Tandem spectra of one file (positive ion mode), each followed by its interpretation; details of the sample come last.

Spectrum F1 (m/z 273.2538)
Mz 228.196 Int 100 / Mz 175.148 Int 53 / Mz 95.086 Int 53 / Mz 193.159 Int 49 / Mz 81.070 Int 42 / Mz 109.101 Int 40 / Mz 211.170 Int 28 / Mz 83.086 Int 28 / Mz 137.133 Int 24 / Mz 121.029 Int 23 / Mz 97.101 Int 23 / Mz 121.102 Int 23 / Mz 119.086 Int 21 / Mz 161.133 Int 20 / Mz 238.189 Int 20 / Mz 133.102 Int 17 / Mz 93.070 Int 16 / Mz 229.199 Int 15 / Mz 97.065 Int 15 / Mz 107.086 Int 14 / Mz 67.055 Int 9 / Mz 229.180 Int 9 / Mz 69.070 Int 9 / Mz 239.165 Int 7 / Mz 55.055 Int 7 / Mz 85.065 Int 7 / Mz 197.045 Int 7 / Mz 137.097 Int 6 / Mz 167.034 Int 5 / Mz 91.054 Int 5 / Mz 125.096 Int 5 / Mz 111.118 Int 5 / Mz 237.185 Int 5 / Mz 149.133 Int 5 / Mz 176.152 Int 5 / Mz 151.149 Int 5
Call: Precursor loses C2H7N to 228.196. Fragments with one fitting formula: 109.101 C8H13+, 97.101 C7H13+, 95.086 C7H11+, 85.065 C5H9O+, 83.086 C6H11+, 81.070 C6H9+, 69.070 C5H9+, 67.055 C5H7+, 55.055 C4H7+. Formula candidates: C15H33N2O2+ 0.16. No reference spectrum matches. RT = 241 s

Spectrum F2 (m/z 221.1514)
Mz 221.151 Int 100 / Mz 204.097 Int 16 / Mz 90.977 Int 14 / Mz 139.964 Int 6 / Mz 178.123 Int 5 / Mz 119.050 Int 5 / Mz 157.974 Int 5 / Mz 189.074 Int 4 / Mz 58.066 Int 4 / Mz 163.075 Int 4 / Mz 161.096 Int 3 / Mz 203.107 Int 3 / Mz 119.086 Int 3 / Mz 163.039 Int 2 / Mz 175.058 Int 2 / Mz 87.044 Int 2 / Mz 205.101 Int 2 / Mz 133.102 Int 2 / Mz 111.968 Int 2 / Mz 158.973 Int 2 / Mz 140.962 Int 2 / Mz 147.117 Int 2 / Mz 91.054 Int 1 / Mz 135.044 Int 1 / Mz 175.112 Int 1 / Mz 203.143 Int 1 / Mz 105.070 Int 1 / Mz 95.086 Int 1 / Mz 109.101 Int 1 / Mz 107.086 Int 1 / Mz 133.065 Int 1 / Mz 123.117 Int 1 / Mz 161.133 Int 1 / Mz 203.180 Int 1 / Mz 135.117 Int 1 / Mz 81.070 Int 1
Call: Tentative composition C12H22NaO2+. RT = 252 s

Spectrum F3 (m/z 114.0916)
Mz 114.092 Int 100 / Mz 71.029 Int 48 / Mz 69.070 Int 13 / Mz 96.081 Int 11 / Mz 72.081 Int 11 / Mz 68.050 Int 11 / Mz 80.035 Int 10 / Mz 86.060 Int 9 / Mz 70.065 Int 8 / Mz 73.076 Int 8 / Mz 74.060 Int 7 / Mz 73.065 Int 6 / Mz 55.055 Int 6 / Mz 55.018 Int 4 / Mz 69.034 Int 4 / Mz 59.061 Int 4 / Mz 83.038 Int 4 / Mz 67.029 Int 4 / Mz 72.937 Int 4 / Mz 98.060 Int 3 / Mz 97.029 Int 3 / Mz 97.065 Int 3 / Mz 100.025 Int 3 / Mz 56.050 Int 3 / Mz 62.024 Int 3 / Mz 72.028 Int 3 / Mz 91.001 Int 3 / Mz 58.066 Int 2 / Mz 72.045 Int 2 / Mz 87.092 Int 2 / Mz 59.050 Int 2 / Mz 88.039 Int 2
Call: Ion C6H12NO+, likely [M+H]+ of C6H11NO; structure open. Confidence 0.75. RT = 248 s.
Peak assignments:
114.092 C6H12NO+ (precursor)
98.060 C5H8NO+ (loss of CH4)
97.065 C6H9O+ (loss of NH3)
96.081 C6H10N+ (loss of H2O)
86.060 C4H8NO+ (loss of C2H4)
74.060 C3H8NO+ (loss of C3H4)
73.065 C4H9O+ (loss of C2H3N)
72.081 C4H10N+ (loss of C2H2O)
70.065 C4H8N+ (loss of C2H4O)
69.070 C5H9+ (loss of CH3NO)
69.034 C4H5O+ (loss of C2H7N)
68.050 C4H6N+ (loss of C2H6O)
56.050 C3H6N+ (loss of C3H6O)
55.055 C4H7+ (loss of C2H5NO)
55.018 C3H3O+ (loss of C3H9N)

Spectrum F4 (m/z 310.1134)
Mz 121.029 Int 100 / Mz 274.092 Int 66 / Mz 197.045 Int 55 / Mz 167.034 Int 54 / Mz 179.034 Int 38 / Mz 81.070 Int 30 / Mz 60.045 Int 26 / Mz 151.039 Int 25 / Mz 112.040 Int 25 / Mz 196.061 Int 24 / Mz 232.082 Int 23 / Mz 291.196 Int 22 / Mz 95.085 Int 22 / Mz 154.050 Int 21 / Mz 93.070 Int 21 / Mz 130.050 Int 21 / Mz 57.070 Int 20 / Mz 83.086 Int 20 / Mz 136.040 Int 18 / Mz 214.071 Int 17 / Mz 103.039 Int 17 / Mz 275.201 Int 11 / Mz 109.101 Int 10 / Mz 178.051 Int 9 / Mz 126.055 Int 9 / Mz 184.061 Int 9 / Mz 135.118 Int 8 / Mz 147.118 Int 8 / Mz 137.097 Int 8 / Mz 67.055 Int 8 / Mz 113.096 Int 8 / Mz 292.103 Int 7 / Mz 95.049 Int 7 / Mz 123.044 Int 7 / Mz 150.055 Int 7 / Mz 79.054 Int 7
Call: [M+H]+ of C11H19NO9; a weak lead is N-acetylneuraminate, CC(=O)NC1C(O)CC(O)(C(=O)O)OC1C(O)C(O)CO or something close to it. Confidence 0.65. RT = 252 s.
Peak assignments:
292.103 C11H18NO8+ (loss of H2O)
274.092 C11H16NO7+ (loss of 2 H2O)
232.082 C9H14NO6+ (loss of C2H6O3)
214.071 C9H12NO5+ (loss of C2H8O4)
197.045 C9H9O5+
196.061 C9H10NO4+
184.061 C8H10NO4+
179.034 C9H7O4+
178.051 C9H8NO3+
167.034 C8H7O4+
154.050 C7H8NO3+
151.039 C8H7O3+
150.055 C8H8NO2+
137.097 C9H13O+
136.040 C7H6NO2+
135.118 C10H15+
130.050 C5H8NO3+
126.055 C6H8NO2+
123.044 C7H7O2+
121.029 C7H5O2+
113.096 C7H13O+
112.040 C5H6NO2+
109.101 C8H13+
103.039 C4H7O3+
95.085 C7H11+
95.049 C6H7O+
93.070 C7H9+
83.086 C6H11+
81.070 C6H9+
79.054 C6H7+
67.055 C5H7+
60.045 C2H6NO+
57.070 C4H9+
Chance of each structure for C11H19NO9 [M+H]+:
N-acetylneuraminate, CC(=O)NC1C(O)CC(O)(C(=O)O)OC1C(O)C(O)CO (0.39)
Aceneuramic acid, CC(=O)NC(C(O)CC(=O)C(=O)O)C(O)C(O)C(O)CO (0.21)
CC(=O)NC1C(O)CC(O)(C(=O)O)OC(CO)C(O)C1O (0.06)
CC(=O)NC(C(O)C(O)CO)C1OC(O)(C(=O)O)CC1O (0.05)
CC(=O)NC1C(O)CC(O)(C(=O)O)OC(C(O)CO)C1O (0.05)
other (0.24)

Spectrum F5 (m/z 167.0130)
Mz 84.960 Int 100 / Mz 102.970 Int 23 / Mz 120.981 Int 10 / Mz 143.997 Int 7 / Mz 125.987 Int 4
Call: Likely inorganic or metal-containing ion. Confidence 0.80. RT = 241 s

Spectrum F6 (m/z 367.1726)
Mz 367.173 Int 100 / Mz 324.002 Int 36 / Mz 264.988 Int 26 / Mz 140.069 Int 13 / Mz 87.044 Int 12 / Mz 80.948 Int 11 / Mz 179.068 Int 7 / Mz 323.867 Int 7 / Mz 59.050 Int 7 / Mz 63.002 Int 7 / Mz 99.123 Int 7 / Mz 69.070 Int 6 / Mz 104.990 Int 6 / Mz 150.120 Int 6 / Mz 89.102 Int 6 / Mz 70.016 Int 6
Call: Fragments with one fitting formula: 87.044 C4H7O2+, 69.070 C5H9+, 59.050 C3H7O+. Formula: undetermined. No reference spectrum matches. RT = 247 s

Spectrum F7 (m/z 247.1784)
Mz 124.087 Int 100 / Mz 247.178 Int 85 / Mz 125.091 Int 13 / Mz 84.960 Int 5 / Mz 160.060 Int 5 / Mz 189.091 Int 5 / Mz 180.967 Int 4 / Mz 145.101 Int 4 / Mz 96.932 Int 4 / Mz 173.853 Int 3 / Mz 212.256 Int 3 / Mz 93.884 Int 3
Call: Composition C13H24N2NaO+; not identified further. Another ion of the same compound would help confirm this. RT = 243 s

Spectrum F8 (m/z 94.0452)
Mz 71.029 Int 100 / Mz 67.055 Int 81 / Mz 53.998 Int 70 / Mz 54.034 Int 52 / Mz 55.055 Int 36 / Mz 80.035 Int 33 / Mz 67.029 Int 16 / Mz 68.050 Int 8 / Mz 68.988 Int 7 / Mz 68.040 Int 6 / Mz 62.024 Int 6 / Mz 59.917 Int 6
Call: Formula: undetermined. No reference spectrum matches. RT = 252 s

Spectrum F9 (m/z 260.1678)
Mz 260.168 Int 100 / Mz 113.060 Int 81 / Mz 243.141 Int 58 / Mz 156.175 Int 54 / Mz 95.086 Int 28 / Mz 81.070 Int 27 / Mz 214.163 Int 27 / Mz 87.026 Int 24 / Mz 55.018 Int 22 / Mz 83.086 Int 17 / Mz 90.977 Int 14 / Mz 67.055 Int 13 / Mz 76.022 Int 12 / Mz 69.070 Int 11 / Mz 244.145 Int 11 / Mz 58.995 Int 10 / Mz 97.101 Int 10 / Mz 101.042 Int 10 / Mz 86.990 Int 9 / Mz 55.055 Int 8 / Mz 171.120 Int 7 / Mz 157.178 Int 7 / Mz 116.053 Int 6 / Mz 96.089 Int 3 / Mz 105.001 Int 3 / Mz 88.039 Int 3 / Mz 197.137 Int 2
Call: Tentatively 2-nonyl-1,3-thiazolidine-4-carboxylic acid, CCCCCCCCCC1NC(C(=O)O)CS1 (C13H25NO2S, [M+H]+). Confidence 0.55. RT = 244 s.
Peak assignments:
260.168 C13H26NO2S+ (precursor)
243.141 C13H23O2S+ (loss of NH3)
214.163 C12H24NS+ (loss of CH2O2)
171.120 C10H19S+ (loss of C3H7NO2)
156.175 C10H22N+
116.053 C5H10NS+
113.060 C6H9O2+
101.042 C5H9S+
97.101 C7H13+
95.086 C7H11+
87.026 C4H7S+
86.990 C3H3OS+
83.086 C6H11+
81.070 C6H9+
76.022 C2H6NS+
69.070 C5H9+
67.055 C5H7+
58.995 C2H3S+
55.055 C4H7+
55.018 C3H3O+
Chance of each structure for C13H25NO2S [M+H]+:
2-nonyl-1,3-thiazolidine-4-carboxylic acid, CCCCCCCCCC1NC(C(=O)O)CS1 (0.55)
other (0.45)

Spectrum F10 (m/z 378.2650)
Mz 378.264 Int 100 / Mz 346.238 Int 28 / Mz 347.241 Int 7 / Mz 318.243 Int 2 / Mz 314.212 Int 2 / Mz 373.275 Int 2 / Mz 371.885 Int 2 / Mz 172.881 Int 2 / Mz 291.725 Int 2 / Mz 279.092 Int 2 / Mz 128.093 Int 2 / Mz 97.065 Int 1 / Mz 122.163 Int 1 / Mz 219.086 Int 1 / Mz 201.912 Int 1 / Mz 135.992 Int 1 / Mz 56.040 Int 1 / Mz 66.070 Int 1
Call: Tentative composition C22H36NO4+. This scan alone may not settle the call. Confidence 0.80. RT = 245 s.
Peak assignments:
378.264 C22H36NO4+ (precursor)
346.238 C21H32NO3+ (loss of CH4O)
318.243 C20H32NO2+ (loss of C2H4O2)
314.212 C20H28NO2+ (loss of C2H8O2)
97.065 C6H9O+
Chance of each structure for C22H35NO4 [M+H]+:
CCN1CC2CCC(OC)C34C2CC(C13)C1(O)CC(OC)C2CC4C1C2O (0.30)
CCN1CC2(C)CCC(OC)C34C5CC6C(O)CC(O)(C(CC23)C14)C5C6O (0.03)
other (0.67)

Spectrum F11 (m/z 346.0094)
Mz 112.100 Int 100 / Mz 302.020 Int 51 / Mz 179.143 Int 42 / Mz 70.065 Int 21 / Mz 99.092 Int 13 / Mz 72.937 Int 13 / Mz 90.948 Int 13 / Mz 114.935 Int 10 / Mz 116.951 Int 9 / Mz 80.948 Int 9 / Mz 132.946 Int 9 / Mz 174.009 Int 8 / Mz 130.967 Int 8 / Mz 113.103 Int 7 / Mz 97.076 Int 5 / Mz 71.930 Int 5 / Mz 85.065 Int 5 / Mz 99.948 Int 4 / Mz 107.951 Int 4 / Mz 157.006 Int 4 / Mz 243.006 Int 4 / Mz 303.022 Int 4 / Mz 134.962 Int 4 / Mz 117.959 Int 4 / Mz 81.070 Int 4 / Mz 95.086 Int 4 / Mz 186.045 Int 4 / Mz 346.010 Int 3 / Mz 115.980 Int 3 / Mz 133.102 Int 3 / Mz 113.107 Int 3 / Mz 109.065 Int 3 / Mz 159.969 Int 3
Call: Reads as iron adduct ion (FeC10H14N2O8+). Confidence 0.70. RT = 244 s

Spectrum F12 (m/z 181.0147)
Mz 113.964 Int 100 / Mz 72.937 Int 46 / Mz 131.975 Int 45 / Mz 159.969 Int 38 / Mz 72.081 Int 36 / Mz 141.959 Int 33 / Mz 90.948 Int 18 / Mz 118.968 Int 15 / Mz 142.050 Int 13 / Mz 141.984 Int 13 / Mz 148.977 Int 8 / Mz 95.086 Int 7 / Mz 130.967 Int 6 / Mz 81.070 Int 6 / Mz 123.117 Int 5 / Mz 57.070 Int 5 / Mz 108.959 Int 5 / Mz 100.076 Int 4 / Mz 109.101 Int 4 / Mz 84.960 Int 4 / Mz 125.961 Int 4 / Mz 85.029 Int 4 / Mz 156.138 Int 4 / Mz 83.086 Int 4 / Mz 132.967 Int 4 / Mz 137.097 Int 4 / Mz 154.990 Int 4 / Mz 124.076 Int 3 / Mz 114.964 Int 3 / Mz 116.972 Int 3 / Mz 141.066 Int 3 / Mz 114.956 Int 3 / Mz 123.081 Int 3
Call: Likely inorganic or metal-containing ion. Confidence 0.80. RT = 247 s

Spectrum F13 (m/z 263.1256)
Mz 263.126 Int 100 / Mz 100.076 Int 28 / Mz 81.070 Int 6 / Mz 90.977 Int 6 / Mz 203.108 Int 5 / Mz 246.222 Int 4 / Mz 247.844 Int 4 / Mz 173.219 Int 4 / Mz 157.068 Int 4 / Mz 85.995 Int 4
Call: Composition C13H20NaO4+; not identified further. Another ion of the same compound would help confirm this. RT = 252 s

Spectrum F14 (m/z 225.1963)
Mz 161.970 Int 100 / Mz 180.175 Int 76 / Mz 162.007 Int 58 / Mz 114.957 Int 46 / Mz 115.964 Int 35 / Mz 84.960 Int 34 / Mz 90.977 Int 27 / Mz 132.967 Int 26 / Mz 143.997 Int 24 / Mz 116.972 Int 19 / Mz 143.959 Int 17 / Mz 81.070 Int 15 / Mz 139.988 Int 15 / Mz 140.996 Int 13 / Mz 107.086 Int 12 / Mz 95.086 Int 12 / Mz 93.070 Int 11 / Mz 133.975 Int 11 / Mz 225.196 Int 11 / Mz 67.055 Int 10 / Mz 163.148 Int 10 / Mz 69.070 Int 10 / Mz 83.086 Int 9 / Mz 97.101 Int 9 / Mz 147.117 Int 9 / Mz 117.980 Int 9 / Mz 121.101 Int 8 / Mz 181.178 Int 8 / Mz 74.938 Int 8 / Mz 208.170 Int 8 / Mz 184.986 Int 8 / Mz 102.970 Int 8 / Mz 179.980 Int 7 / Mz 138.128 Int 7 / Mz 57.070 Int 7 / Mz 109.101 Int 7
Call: Composition C13H25N2O+; not identified further. This scan alone may not settle the call. Much of the strong signal is not assigned to this ion. RT = 242 s

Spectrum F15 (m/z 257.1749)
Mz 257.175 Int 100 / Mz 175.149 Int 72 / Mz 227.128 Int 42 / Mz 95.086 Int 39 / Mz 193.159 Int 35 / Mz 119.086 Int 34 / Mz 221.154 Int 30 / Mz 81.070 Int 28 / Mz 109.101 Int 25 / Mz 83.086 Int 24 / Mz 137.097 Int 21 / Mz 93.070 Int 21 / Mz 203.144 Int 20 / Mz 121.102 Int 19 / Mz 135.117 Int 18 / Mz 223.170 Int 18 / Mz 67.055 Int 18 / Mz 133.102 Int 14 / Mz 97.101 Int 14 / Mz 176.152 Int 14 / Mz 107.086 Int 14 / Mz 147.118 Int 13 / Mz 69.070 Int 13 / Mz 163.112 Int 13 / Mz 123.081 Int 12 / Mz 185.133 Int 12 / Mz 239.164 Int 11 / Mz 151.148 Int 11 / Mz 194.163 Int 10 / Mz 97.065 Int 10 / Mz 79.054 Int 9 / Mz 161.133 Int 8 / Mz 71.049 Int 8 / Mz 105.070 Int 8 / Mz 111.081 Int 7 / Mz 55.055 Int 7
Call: A weak lead: FA 14:2;O2, C14H24O4, [M+H]+. Confidence 0.64. RT = 253 s.
Peak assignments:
257.175 C14H25O4+ (precursor)
239.164 C14H23O3+ (loss of H2O)
227.128 C12H19O4+ (loss of C2H6)
221.154 C14H21O2+ (loss of 2 H2O)
203.144 C14H19O+ (loss of 3 H2O)
193.159 C13H21O+ (loss of CH2O2 + H2O)
185.133 C14H17+ (loss of H8O4)
175.149 C13H19+ (loss of CH6O4)
163.112 C11H15O+ (loss of C3H10O3)
161.133 C12H17+ (loss of C2H8O4)
151.148 C11H19+
147.118 C11H15+
137.097 C9H13O+
135.117 C10H15+
133.102 C10H13+
123.081 C8H11O+
121.102 C9H13+
119.086 C9H11+
111.081 C7H11O+
109.101 C8H13+
107.086 C8H11+
105.070 C8H9+
97.101 C7H13+
97.065 C6H9O+
95.086 C7H11+
93.070 C7H9+
83.086 C6H11+
81.070 C6H9+
79.054 C6H7+
71.049 C4H7O+
69.070 C5H9+
67.055 C5H7+
55.055 C4H7+

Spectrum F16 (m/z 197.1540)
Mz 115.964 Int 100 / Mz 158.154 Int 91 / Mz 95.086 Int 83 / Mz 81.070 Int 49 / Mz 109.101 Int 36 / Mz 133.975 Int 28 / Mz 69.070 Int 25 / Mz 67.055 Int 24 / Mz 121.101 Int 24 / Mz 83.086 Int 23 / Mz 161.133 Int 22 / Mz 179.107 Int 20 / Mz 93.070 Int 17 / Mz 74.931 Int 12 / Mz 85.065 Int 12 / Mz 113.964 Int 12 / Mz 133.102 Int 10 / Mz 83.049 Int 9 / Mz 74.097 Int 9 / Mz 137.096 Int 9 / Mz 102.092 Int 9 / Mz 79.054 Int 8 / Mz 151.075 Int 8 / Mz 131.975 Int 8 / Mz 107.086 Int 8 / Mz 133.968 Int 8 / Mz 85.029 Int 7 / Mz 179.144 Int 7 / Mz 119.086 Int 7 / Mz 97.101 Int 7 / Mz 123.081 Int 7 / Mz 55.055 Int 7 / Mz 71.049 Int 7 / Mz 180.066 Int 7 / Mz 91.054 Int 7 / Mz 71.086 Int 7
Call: Composition C12H21O2+; not identified further. Confidence 0.91. RT = 243 s.
Peak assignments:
179.144 C12H19O+ (loss of H2O)
161.133 C12H17+ (loss of 2 H2O)
137.096 C9H13O+ (loss of C3H8O)
133.102 C10H13+ (loss of C2H8O2)
123.081 C8H11O+ (loss of C4H10O)
121.101 C9H13+ (loss of C3H8O2)
119.086 C9H11+ (loss of C3H10O2)
109.101 C8H13+ (loss of C4H8O2)
107.086 C8H11+ (loss of C4H10O2)
97.101 C7H13+
95.086 C7H11+
93.070 C7H9+
91.054 C7H7+
85.065 C5H9O+
85.029 C4H5O2+
83.086 C6H11+
83.049 C5H7O+
81.070 C6H9+
79.054 C6H7+
71.086 C5H11+
71.049 C4H7O+
69.070 C5H9+
67.055 C5H7+
55.055 C4H7+

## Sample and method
Organism: Mus musculus
Instrument: Q Exactive
Material: blood plasma
Time: 10 weeks
Dataset: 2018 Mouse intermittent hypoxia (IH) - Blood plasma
